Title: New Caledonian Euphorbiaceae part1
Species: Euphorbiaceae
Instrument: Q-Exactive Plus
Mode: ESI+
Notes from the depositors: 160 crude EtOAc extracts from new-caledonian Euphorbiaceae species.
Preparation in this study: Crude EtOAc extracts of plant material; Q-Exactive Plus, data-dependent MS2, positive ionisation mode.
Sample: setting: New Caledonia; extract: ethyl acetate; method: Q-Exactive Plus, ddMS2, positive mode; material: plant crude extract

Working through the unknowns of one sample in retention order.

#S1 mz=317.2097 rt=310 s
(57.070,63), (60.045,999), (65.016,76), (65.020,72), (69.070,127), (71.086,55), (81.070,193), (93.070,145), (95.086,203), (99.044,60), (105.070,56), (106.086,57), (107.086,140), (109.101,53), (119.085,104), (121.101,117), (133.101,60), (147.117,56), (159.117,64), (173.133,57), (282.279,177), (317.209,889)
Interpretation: By mass alone: 173.133 C13H17+, 119.085 C9H11+, 109.101 C8H13+, 107.086 C8H11+, 106.086 C4H12NO2+, 105.070 C8H9+, 99.044 C5H7O2+, 95.086 C7H11+, 93.070 C7H9+, 81.070 C6H9+, 71.086 C5H11+, 69.070 C5H9+, 57.070 C4H9+. Formula: undetermined. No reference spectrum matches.

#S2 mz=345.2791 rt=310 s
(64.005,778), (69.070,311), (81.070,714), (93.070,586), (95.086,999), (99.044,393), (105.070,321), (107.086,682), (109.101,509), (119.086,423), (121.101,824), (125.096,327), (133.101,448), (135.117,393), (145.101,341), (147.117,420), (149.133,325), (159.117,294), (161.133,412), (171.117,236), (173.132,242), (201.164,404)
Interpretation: By mass alone: 173.132 C13H17+, 171.117 C13H15+, 161.133 C12H17+, 149.133 C11H17+, 125.096 C8H13O+, 119.086 C9H11+, 109.101 C8H13+, 107.086 C8H11+, 105.070 C8H9+, 99.044 C5H7O2+, 95.086 C7H11+, 93.070 C7H9+, 81.070 C6H9+, 69.070 C5H9+. Formula: undetermined. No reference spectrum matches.

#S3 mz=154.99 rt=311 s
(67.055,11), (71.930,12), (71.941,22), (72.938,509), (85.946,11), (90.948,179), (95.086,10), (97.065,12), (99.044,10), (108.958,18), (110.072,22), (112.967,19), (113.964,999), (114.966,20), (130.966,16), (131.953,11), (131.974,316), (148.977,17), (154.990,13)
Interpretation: Reads as inorganic or metal-containing ion.

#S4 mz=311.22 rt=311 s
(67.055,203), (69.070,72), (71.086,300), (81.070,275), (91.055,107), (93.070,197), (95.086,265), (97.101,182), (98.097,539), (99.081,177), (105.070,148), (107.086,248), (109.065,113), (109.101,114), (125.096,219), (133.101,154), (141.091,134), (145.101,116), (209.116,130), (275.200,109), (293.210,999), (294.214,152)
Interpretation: By mass alone: 125.096 C8H13O+, 109.101 C8H13+, 109.065 C7H9O+, 107.086 C8H11+, 105.070 C8H9+, 99.081 C6H11O+, 98.097 C6H12N+, 97.101 C7H13+, 95.086 C7H11+, 93.070 C7H9+, 91.055 C7H7+, 81.070 C6H9+, 71.086 C5H11+, 69.070 C5H9+, 67.055 C5H7+. Formula: undetermined. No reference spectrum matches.

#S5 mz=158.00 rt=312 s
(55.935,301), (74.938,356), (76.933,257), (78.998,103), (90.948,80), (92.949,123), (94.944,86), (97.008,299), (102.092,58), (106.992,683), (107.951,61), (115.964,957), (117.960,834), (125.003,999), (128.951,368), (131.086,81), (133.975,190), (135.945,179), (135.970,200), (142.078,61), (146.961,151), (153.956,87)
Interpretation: Reads as inorganic or metal-containing ion. This scan alone may not settle the call.

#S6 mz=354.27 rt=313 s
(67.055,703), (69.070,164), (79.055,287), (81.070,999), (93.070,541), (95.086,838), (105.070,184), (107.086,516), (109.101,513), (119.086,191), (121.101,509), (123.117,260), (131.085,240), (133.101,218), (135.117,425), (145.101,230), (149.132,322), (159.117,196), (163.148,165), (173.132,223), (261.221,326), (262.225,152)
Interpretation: By mass alone: 149.132 C11H17+, 131.085 C10H11+, 123.117 C9H15+, 119.086 C9H11+, 109.101 C8H13+, 107.086 C8H11+, 105.070 C8H9+, 95.086 C7H11+, 93.070 C7H9+, 81.070 C6H9+, 79.055 C6H7+, 69.070 C5H9+, 67.055 C5H7+. Formula: undetermined. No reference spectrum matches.

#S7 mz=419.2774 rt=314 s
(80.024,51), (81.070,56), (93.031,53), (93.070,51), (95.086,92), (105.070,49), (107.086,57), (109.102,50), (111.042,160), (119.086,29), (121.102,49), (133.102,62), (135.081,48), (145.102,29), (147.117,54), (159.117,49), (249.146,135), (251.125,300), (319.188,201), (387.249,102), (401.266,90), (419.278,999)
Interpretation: By mass alone: 135.081 C9H11O+, 119.086 C9H11+, 109.102 C8H13+, 107.086 C8H11+, 105.070 C8H9+, 95.086 C7H11+, 93.070 C7H9+, 81.070 C6H9+. Formula: undetermined. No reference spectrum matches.

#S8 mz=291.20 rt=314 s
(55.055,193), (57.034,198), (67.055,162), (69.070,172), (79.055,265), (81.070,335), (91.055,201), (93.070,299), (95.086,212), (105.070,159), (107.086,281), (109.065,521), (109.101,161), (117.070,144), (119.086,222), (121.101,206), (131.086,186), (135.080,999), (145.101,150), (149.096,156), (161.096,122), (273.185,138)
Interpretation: By mass alone: 91.055 C7H7+, 81.070 C6H9+, 79.055 C6H7+, 69.070 C5H9+, 67.055 C5H7+. Commonly read as 91.055 (benzyl or tropylium), though other structures fit. Formula: undetermined. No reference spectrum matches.

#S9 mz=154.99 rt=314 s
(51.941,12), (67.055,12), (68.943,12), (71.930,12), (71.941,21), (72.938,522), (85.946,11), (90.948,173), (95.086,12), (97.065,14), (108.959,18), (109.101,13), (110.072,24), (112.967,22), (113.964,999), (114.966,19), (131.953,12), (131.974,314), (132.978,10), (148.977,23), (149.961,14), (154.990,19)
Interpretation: Reads as inorganic or metal-containing ion.

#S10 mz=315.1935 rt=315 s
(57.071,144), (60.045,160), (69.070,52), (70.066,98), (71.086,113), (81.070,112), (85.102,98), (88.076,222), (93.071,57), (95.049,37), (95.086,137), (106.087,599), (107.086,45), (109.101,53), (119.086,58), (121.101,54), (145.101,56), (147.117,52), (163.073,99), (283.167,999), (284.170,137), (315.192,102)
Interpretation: By mass alone: 119.086 C9H11+, 109.101 C8H13+, 106.087 C4H12NO2+, 95.086 C7H11+, 93.071 C7H9+, 88.076 C4H10NO+, 85.102 C6H13+, 81.070 C6H9+, 71.086 C5H11+, 70.066 C4H8N+, 69.070 C5H9+. Formula: undetermined. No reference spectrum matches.

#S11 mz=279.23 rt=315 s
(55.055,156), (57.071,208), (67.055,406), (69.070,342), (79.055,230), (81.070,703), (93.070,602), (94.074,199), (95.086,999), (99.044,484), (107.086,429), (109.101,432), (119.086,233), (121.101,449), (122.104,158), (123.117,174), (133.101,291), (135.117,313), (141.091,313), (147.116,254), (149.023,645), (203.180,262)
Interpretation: By mass alone: 141.091 C8H13O2+, 123.117 C9H15+, 119.086 C9H11+, 109.101 C8H13+, 79.055 C6H7+, 69.070 C5H9+, 67.055 C5H7+, 55.055 C4H7+. Formula: undetermined. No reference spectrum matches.

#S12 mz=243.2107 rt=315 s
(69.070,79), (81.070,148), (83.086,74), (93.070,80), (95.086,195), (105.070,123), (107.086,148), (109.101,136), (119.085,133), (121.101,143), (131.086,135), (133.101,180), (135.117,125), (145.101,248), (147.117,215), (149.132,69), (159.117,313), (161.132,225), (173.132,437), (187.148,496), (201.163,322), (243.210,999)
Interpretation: By mass alone: 173.132 C13H17+, 161.132 C12H17+, 131.086 C10H11+, 119.085 C9H11+, 109.101 C8H13+, 107.086 C8H11+, 105.070 C8H9+, 95.086 C7H11+, 93.070 C7H9+, 83.086 C6H11+, 81.070 C6H9+, 69.070 C5H9+. Formula: undetermined. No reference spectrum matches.

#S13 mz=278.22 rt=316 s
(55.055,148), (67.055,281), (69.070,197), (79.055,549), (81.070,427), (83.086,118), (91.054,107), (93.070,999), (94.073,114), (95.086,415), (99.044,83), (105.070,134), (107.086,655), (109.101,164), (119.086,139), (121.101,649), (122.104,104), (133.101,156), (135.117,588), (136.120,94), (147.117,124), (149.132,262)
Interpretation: Tentative composition C18H29O2+. What was isolated is the M+1 isotope of that ion.

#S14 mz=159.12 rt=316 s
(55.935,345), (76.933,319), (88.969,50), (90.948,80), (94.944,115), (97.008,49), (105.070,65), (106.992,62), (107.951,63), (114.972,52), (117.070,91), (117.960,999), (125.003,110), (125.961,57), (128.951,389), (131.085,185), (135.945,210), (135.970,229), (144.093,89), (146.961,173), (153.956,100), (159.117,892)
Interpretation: Formula: undetermined. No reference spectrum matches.

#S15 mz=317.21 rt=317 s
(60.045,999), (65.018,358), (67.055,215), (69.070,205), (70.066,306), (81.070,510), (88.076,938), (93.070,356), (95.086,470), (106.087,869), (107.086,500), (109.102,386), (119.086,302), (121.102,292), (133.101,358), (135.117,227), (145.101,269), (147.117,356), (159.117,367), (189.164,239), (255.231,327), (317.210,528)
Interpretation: By mass alone: 119.086 C9H11+, 109.102 C8H13+, 107.086 C8H11+, 106.087 C4H12NO2+, 95.086 C7H11+, 93.070 C7H9+, 88.076 C4H10NO+, 81.070 C6H9+, 70.066 C4H8N+, 69.070 C5H9+. Commonly read as 70.066 (proline immonium), though other structures fit. Formula: undetermined. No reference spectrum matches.

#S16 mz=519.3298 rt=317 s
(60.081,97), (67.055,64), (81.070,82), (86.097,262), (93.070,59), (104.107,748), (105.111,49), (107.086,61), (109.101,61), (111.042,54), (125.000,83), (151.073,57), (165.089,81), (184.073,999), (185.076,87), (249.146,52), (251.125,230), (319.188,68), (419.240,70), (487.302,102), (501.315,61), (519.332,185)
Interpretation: By mass alone: 109.101 C8H13+, 107.086 C8H11+, 104.107 C5H14NO+, 93.070 C7H9+, 86.097 C5H12N+, 81.070 C6H9+, 67.055 C5H7+. Commonly read as 104.107 (choline), though other structures fit. Formula: undetermined. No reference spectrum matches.

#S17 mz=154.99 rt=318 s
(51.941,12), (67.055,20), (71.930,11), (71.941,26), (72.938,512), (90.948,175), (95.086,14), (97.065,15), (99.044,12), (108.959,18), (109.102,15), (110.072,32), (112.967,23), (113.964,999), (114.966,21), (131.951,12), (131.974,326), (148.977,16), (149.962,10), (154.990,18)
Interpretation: Reads as inorganic or metal-containing ion.

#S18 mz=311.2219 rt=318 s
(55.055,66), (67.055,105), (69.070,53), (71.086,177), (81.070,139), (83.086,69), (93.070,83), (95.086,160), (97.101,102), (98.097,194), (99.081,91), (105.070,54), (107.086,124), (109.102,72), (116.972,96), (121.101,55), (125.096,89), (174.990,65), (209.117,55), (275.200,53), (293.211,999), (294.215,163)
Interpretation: By mass alone: 125.096 C8H13O+, 109.102 C8H13+, 107.086 C8H11+, 105.070 C8H9+, 99.081 C6H11O+, 98.097 C6H12N+, 97.101 C7H13+, 95.086 C7H11+, 93.070 C7H9+, 83.086 C6H11+, 81.070 C6H9+, 69.070 C5H9+. Formula: undetermined. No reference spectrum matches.

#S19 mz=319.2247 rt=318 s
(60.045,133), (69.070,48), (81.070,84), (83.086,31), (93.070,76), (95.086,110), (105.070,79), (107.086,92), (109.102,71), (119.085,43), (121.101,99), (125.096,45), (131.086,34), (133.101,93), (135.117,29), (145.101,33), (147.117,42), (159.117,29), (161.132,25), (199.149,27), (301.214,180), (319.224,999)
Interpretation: By mass alone: 125.096 C8H13O+, 119.085 C9H11+, 109.102 C8H13+, 107.086 C8H11+, 105.070 C8H9+, 95.086 C7H11+, 93.070 C7H9+, 81.070 C6H9+, 69.070 C5H9+, 60.045 C2H6NO+. Formula: undetermined. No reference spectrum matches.

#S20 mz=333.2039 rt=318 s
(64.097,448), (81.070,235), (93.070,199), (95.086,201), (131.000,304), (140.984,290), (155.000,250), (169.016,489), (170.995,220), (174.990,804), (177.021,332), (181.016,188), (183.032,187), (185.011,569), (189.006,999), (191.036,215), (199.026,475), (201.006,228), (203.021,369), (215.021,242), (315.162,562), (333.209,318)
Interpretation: By mass alone: 95.086 C7H11+, 93.070 C7H9+, 81.070 C6H9+. Formula: undetermined. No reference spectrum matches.

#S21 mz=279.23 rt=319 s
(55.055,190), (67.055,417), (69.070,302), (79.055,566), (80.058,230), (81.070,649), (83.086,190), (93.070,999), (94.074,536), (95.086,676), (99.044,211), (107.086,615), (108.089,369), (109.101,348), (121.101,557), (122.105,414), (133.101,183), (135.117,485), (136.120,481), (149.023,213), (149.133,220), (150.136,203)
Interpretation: By mass alone: 149.133 C11H17+, 83.086 C6H11+, 79.055 C6H7+, 69.070 C5H9+, 67.055 C5H7+. Formula: undetermined. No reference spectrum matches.

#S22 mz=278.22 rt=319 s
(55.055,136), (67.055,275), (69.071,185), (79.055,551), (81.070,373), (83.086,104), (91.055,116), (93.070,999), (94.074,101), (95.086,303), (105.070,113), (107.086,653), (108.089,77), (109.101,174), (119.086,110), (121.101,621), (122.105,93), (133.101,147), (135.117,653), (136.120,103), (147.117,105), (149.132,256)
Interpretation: Tentative composition C18H29O2+. Likely class: Fatty Acyls. What was isolated is the M+1 isotope of that ion.
